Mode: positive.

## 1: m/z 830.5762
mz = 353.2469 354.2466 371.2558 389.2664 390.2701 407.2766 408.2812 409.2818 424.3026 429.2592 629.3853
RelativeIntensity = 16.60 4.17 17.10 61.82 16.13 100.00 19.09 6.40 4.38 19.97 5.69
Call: Tentatively 3-alpha-7-beta-12-keto, CC(CCC(=O)O)C1CCC2C3C(O)CC4CC(O)CCC4(C)C3CC(=O)C12C (C24H38O5, [2M+NH4]+). This ion alone may not settle the call. Estimated probability 0.56. Elutes at 4.7 min.
Assigned peaks: m/z 424.3026 C24H42NO5+; m/z 407.2766 C24H39O5+; m/z 389.2664 C24H37O4+; m/z 371.2558 C24H35O3+; m/z 354.2466 C16H36NO7+; m/z 353.2469 C24H33O2+

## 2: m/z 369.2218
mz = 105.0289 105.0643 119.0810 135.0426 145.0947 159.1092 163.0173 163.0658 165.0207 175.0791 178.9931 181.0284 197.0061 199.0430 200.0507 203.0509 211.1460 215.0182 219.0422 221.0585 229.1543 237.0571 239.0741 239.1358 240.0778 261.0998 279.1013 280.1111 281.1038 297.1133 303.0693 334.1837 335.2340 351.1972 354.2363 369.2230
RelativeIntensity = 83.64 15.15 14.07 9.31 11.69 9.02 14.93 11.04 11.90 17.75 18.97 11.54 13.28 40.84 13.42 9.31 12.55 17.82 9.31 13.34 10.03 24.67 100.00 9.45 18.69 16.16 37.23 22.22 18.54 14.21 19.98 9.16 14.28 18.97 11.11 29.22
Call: Losses from the precursor: H2S to 335.2340. Fragments with one fitting formula: 119.0810 C4H11N2O2+. No formula scored well. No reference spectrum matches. Elutes at 4.9 min.

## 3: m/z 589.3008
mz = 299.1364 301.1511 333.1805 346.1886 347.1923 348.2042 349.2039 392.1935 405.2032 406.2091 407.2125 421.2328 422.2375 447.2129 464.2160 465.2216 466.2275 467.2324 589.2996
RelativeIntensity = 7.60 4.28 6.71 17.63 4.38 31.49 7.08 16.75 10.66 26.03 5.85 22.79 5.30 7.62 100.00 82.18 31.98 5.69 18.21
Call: Likely formula C33H40N4O6 ([M+H]+, ion C33H41N4O6+). Estimated probability 0.87. Elutes at 4.9 min.
Assigned peaks: m/z 589.2996 C33H41N4O6+ (precursor); m/z 464.2160 C26H30N3O5+; m/z 421.2328 C22H33N2O6+; m/z 406.2091 C21H30N2O6+•; m/z 392.1935 C20H28N2O6+•; m/z 346.1886 C22H24N3O+; m/z 333.1805 C18H25N2O4+
Possible structures for C33H40N4O6 [M+H]+ (probability): 0.13 CC=C1C(=CC2=NC(=Cc3[nH]c(CC4NC(=O)C(CC)=C4C)c(C)c3CCC(=O)O)C(CCC(=O)O)=C2C)NC(=O)C1C (in silico); 0.87 something else

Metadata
Organism: Homo sapiens
MS platform: maXis
Study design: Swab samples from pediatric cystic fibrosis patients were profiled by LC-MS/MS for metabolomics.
Method: maXis LC-MS/MS
Clinical group: pediatric cystic fibrosis
Study: Pediatric CF samples
